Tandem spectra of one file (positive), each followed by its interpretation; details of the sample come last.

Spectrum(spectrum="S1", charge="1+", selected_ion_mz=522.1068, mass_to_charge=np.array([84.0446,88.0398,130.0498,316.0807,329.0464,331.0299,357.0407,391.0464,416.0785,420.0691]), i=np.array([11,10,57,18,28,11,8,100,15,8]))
Best ion formula, uncertain: C23H24NO11S+. Estimated probability 0.51. Eluted at 43.1 min.
Annotated peaks: 84.0446 C4H6NO+; 88.0398 C3H6NO2+; 130.0498 C5H8NO3+; 316.0807 C16H14NO6+; 329.0464 C17H13O5S+ loss of C6H11NO6; 391.0464 C18H15O8S+ loss of C5H9NO3; 416.0785 C20H18NO7S+ loss of C3H6O4; 420.0691 C22H14NO8+ loss of CH10O3S

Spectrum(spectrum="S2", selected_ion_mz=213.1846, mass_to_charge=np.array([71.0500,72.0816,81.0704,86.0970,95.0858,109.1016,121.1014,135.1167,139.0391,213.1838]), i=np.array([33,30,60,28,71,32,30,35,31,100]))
Fragments with one fitting formula: 109.1016 C8H13+, 95.0858 C7H11+, 81.0704 C6H9+. Formula: undetermined. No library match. Eluted at 43.5 min.

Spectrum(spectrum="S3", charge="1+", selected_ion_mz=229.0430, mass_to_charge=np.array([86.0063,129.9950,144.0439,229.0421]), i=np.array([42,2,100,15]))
[M+H]+ of C12H8N2OS; best candidate, uncertain: Indothiazinone, O=C(c1nccs1)c1c[nH]c2ccccc12. Likely class: Indoles and derivatives. Estimated probability 0.54. Eluted at 43.7 min.
Annotated peaks: 86.0063 C3H4NS+ loss of C9H5NO; 144.0439 C9H6NO+ loss of C3H3NS; 229.0421 C12H9N2OS+ (precursor)
Chance of each structure for C12H8N2OS [M+H]+: Indothiazinone, O=C(c1nccs1)c1c[nH]c2ccccc12: 54%; something else: 46%

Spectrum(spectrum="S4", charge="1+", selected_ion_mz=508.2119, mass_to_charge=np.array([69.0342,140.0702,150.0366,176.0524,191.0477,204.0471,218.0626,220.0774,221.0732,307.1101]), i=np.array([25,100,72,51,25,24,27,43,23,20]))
Fragments with one fitting formula: 69.0342 C4H5O+. Formula: undetermined. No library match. Eluted at 43.8 min.

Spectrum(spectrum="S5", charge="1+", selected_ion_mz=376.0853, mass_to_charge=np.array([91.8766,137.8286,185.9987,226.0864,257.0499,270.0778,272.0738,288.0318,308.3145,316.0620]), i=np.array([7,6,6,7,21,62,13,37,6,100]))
Ion C18H18NO6S+, likely [M+H]+ of C18H17NO6S; structure open. Estimated probability 0.87. Eluted at 43.9 min.
Annotated peaks: 226.0864 C14H12NO2+ loss of C4H6O4S; 257.0499 C14H11NO2S+•; 272.0738 C15H14NO2S+ loss of C3H4O4; 288.0318 C14H10NO4S+ loss of C4H8O2; 316.0620 C16H14NO4S+ loss of C2H4O2

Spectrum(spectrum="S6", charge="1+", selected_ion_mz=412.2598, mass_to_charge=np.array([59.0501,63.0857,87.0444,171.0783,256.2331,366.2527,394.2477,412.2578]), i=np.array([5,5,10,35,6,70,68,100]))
Losses from the precursor: H2O to 394.2477, CH2O2 to 366.2527. Tentative formulas, best first: C24H34N3O3+, score 0.89; C22H39NO4P+, score 0.09. The first would be C24H33N3O3 as [M+H]+. Assuming C24H34N3O3+: main product ions: 394.2477 C24H32N3O2+, 366.2527 C23H32N3O+, 87.0444 C4H7O2+. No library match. Eluted at 44.1 min.

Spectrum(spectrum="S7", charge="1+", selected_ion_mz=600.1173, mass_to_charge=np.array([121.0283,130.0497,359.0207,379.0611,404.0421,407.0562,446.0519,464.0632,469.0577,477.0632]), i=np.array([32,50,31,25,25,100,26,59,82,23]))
Fragments with one fitting formula: 130.0497 C5H8NO3+. Formula: undetermined. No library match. Eluted at 44.3 min.

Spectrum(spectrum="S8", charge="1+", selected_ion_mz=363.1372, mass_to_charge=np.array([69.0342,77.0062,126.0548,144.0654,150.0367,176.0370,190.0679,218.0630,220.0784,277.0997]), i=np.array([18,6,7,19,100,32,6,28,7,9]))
Ion C18H23N2O4S+, likely [M+H]+ of C18H22N2O4S; structure open. Estimated probability 0.82. Eluted at 45.4 min.
Annotated peaks: 69.0342 C4H5O+; 77.0062 C2H5OS+; 126.0548 C6H8NO2+; 144.0654 C6H10NO3+; 150.0367 C8H8NS+; 176.0370 C6H10NO3S+ loss of C12H13NO; 190.0679 C11H12NS+ loss of C7H11NO4; 218.0630 C12H12NOS+ loss of C6H11NO3; 220.0784 C12H14NOS+ loss of C6H9NO3; 277.0997 C14H17N2O2S+ loss of C4H6O2

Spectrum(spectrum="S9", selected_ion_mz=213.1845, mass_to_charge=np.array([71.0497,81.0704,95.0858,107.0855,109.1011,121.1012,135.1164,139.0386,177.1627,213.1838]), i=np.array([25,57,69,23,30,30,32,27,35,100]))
Losses from the precursor: 2 H2O to 177.1627. Fragments with one fitting formula: 109.1011 C8H13+, 95.0858 C7H11+, 81.0704 C6H9+, 71.0497 C4H7O+. Formula: undetermined. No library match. Eluted at 45.5 min.

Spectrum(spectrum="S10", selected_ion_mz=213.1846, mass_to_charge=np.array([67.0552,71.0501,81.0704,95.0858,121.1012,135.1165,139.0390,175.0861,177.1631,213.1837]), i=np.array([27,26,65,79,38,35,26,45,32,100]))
Losses from the precursor: 2 H2O to 177.1631. Fragments with one fitting formula: 95.0858 C7H11+, 81.0704 C6H9+. Formula: undetermined. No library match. Eluted at 46.4 min.

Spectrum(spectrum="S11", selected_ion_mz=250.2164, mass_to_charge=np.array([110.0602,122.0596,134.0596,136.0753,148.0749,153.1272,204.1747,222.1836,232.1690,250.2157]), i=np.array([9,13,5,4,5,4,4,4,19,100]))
Best ion formula, uncertain: C16H28NO+. Estimated probability 0.71. Eluted at 46.8 min.
Annotated peaks: 110.0602 C6H8NO+ loss of C10H20; 122.0596 C7H8NO+ loss of C9H20; 136.0753 C8H10NO+ loss of C8H18; 153.1272 C10H17O+ loss of C6H11N; 204.1747 C14H22N+ loss of C2H6O; 222.1836 C14H24NO+ loss of C2H4; 250.2157 C16H28NO+ (precursor)

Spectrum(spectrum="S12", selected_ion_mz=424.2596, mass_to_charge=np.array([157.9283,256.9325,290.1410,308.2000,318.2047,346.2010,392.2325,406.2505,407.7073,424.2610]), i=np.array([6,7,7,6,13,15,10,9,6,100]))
Best ion formula, uncertain: C25H34N3O3+. Estimated probability 0.68. Eluted at 46.9 min.
Annotated peaks: 290.1410 C19H18N2O+•; 308.2000 C21H26NO+ loss of C4H8N2O2; 318.2047 C19H28NO3+ loss of C6H6N2; 346.2010 C23H26N2O+•; 392.2325 C24H30N3O2+ loss of CH4O; 406.2505 C25H32N3O2+ loss of H2O; 424.2610 C25H34N3O3+ (precursor)

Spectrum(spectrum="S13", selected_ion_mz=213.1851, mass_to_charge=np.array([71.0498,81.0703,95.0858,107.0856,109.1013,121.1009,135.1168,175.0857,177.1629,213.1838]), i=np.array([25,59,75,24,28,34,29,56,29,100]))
Losses from the precursor: 2 H2O to 177.1629. Fragments with one fitting formula: 109.1013 C8H13+, 95.0858 C7H11+, 81.0703 C6H9+, 71.0498 C4H7O+. Formula: undetermined. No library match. Eluted at 47.0 min.

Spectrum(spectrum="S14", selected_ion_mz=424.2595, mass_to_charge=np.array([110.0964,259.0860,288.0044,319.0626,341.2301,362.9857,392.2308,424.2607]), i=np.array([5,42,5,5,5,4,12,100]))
Best ion formula, uncertain: C25H34N3O3+. This ion alone may not settle the call. Eluted at 47.3 min.

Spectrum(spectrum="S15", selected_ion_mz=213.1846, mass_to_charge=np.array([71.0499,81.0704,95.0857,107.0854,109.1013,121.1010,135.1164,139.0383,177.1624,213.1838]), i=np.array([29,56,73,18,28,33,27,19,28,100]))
Losses from the precursor: 2 H2O to 177.1624. Fragments with one fitting formula: 109.1013 C8H13+, 95.0857 C7H11+, 81.0704 C6H9+, 71.0499 C4H7O+. Formula: undetermined. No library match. Eluted at 47.5 min.

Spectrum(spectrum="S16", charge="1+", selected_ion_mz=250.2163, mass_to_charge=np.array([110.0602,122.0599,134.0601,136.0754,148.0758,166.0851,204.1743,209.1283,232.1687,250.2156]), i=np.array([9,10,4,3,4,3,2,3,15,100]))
Best ion formula, uncertain: C16H28NO+. Estimated probability 0.71. Eluted at 47.6 min.
Annotated peaks: 110.0602 C6H8NO+ loss of C10H20; 122.0599 C7H8NO+ loss of C9H20; 136.0754 C8H10NO+ loss of C8H18; 204.1743 C14H22N+ loss of C2H6O; 250.2156 C16H28NO+ (precursor)

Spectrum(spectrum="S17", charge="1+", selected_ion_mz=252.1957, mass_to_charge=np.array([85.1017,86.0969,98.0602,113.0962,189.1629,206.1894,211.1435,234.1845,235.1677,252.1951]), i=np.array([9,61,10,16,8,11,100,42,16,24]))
Composition C15H26NO2+; not identified further. Estimated probability 1.00. Eluted at 48.0 min.
Annotated peaks: 85.1017 C6H13+ loss of C9H13NO2; 86.0969 C5H12N+ loss of C10H14O2; 98.0602 C5H8NO+ loss of C10H18O; 113.0962 C7H13O+ loss of C8H13NO; 189.1629 C14H21+ loss of CH5NO2; 206.1894 C14H24N+ loss of CH2O2; 234.1845 C15H24NO+ loss of H2O; 235.1677 C15H23O2+ loss of NH3; 252.1951 C15H26NO2+ (precursor)

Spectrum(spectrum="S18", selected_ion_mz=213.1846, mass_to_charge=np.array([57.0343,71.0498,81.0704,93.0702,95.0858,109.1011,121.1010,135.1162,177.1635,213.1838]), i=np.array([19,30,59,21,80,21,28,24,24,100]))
Losses from the precursor: 2 H2O to 177.1635. Fragments with one fitting formula: 109.1011 C8H13+, 95.0858 C7H11+, 81.0704 C6H9+, 71.0498 C4H7O+, 57.0343 C3H5O+. Formula: undetermined. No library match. Eluted at 48.1 min.

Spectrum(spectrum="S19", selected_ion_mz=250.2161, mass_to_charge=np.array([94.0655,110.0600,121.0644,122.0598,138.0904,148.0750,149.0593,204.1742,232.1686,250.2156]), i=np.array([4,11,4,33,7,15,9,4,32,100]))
Best ion formula, uncertain: C16H28NO+. Estimated probability 0.71. Eluted at 48.4 min.
Annotated peaks: 94.0655 C6H8N+ loss of C10H20O; 110.0600 C6H8NO+ loss of C10H20; 121.0644 C8H9O+ loss of C8H19N; 122.0598 C7H8NO+ loss of C9H20; 138.0904 C8H12NO+ loss of C8H16; 204.1742 C14H22N+ loss of C2H6O; 250.2156 C16H28NO+ (precursor)

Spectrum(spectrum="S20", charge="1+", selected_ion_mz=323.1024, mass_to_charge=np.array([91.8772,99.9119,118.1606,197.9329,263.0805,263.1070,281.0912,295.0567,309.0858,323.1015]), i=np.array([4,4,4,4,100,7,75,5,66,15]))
[M+H]+ of C18H14N2O4; best candidate, uncertain: COC(=O)c1cc2c([nH]c3ccccc32)c(-c2ccc(CO)o2)n1. Estimated probability 0.63. Eluted at 48.7 min.
Annotated peaks: 263.0805 C16H11N2O2+ loss of C2H4O2; 281.0912 C16H13N2O3+ loss of C2H2O; 309.0858 C17H13N2O4+ loss of CH2; 323.1015 C18H15N2O4+ (precursor)
Chance of each structure for C18H14N2O4 [M+H]+: COC(=O)c1cc2c([nH]c3ccccc32)c(-c2ccc(CO)o2)n1: 63%; something else: 37%

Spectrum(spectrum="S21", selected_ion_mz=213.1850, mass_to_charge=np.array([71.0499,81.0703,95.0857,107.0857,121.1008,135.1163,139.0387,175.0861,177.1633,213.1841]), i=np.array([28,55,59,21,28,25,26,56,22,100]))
Losses from the precursor: 2 H2O to 177.1633. Fragments with one fitting formula: 95.0857 C7H11+, 81.0703 C6H9+, 71.0499 C4H7O+. Formula: undetermined. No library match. Eluted at 48.9 min.

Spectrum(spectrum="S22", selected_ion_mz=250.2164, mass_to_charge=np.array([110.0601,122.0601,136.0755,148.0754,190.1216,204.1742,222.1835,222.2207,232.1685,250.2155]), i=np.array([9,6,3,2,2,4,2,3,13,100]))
Best ion formula, uncertain: C16H28NO+. Estimated probability 0.71. Eluted at 49.1 min.
Annotated peaks: 110.0601 C6H8NO+ loss of C10H20; 122.0601 C7H8NO+ loss of C9H20; 136.0755 C8H10NO+ loss of C8H18; 204.1742 C14H22N+ loss of C2H6O; 222.1835 C14H24NO+ loss of C2H4; 222.2207 C15H28N+ loss of CO; 250.2155 C16H28NO+ (precursor)

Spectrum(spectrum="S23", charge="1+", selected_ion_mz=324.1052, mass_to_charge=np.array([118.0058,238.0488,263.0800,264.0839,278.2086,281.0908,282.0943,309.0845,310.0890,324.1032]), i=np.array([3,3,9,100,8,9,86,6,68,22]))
Best ion formula, uncertain: C18H15N2O4+. The selected precursor is its M+1 isotope peak. Eluted at 49.3 min.

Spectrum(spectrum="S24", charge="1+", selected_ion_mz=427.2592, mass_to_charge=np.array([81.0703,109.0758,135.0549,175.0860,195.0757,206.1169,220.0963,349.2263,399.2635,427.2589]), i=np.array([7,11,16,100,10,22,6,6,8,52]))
Ion C25H35N2O4+, likely [M+H]+ of C25H34N2O4; structure open. Estimated probability 0.74. Eluted at 49.4 min.
Annotated peaks: 81.0703 C6H9+; 109.0758 C6H9N2+; 135.0549 C7H7N2O+; 175.0860 C10H11N2O+; 195.0757 C9H11N2O3+; 206.1169 C12H16NO2+; 220.0963 C12H14NO3+; 349.2263 C23H29N2O+ loss of C2H6O3; 399.2635 C24H35N2O3+ loss of CO; 427.2589 C25H35N2O4+ (precursor)
Chance of each structure for C25H34N2O4 [M+H]+: CCCCCCCCCCCC1=C(O)C(=O)C=C(Nc2ccc(NC(C)=O)cc2)C1=O: 23%; something else: 77%

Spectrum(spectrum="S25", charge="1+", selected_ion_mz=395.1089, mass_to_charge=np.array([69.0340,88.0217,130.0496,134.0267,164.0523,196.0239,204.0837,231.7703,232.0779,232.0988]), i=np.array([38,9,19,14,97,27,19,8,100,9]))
Best ion formula, uncertain: C18H23N2O4S2+. Estimated probability 0.61. Eluted at 49.6 min.
Annotated peaks: 69.0340 C4H5O+; 88.0217 C3H6NS+; 130.0496 C5H8NO3+; 134.0267 C4H8NO2S+; 164.0523 C9H10NS+; 196.0239 C9H10NS2+ loss of C9H13NO4; 204.0837 C12H14NS+ loss of C6H9NO4S; 232.0779 C13H14NOS+ loss of C5H9NO3S; 232.0988 C10H18NO3S+ loss of C8H5NOS

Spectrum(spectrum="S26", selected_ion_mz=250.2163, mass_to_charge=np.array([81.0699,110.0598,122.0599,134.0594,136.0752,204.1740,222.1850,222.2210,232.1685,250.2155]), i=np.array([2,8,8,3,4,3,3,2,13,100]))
Best ion formula, uncertain: C16H28NO+. Estimated probability 0.71. Eluted at 49.6 min.
Annotated peaks: 81.0699 C6H9+ loss of C10H19NO; 110.0598 C6H8NO+ loss of C10H20; 122.0599 C7H8NO+ loss of C9H20; 136.0752 C8H10NO+ loss of C8H18; 204.1740 C14H22N+ loss of C2H6O; 222.1850 C14H24NO+ loss of C2H4; 222.2210 C15H28N+ loss of CO; 250.2155 C16H28NO+ (precursor)

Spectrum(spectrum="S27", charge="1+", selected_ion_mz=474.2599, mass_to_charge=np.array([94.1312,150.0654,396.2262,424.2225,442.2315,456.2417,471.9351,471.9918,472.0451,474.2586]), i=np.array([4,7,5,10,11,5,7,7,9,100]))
Best ion formula, uncertain: C25H36N3O6+. Eluted at 49.8 min.

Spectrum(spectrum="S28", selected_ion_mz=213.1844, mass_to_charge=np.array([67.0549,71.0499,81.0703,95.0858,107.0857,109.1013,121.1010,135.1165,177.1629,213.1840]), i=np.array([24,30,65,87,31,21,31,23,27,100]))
Losses from the precursor: 2 H2O to 177.1629. Fragments with one fitting formula: 109.1013 C8H13+, 95.0858 C7H11+, 81.0703 C6H9+, 71.0499 C4H7O+, 67.0549 C5H7+. Formula: undetermined. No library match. Eluted at 50.0 min.

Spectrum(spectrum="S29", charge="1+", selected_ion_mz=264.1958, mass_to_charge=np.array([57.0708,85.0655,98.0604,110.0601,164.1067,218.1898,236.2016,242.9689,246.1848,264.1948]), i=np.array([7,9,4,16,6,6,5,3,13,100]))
Ion C16H26NO2+, likely [M+H]+ of C16H25NO2; structure open. Estimated probability 0.80. Eluted at 50.5 min.
Annotated peaks: 57.0708 C4H9+; 85.0655 C5H9O+ loss of C11H17NO; 98.0604 C5H8NO+ loss of C11H18O; 110.0601 C6H8NO+ loss of C10H18O; 164.1067 C10H14NO+ loss of C6H12O; 218.1898 C15H24N+ loss of CH2O2; 236.2016 C15H26NO+ loss of CO; 246.1848 C16H24NO+ loss of H2O; 264.1948 C16H26NO2+ (precursor)
Chance of each structure for C16H25NO2 [M+H]+: CC(=CC(=O)CC(C)C)CCCC1=CCN(C)C1=O (in silico): 14%; 3-undec-10-enoyl-3,4-dihydro-1H-pyridin-2-one, C=CCCCCCCCCC(=O)C1CC=CNC1=O: 4%; something else: 82%

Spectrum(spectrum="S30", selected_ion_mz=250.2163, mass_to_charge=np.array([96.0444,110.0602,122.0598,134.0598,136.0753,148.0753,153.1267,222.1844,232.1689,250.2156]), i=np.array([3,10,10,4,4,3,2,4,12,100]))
Best ion formula, uncertain: C16H28NO+. Estimated probability 0.71. Eluted at 51.3 min.
Annotated peaks: 96.0444 C5H6NO+ loss of C11H22; 110.0602 C6H8NO+ loss of C10H20; 122.0598 C7H8NO+ loss of C9H20; 136.0753 C8H10NO+ loss of C8H18; 153.1267 C10H17O+ loss of C6H11N; 222.1844 C14H24NO+ loss of C2H4; 250.2156 C16H28NO+ (precursor)

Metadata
Organism or sample type: Streptomyces coelicolor
Instrument: Diones UltiMate 3000
Preparation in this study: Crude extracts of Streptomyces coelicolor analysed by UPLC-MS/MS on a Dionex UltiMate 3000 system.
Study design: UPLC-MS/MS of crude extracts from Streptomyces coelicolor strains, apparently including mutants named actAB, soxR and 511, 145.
Project: Streptomyces data August 2019
Repository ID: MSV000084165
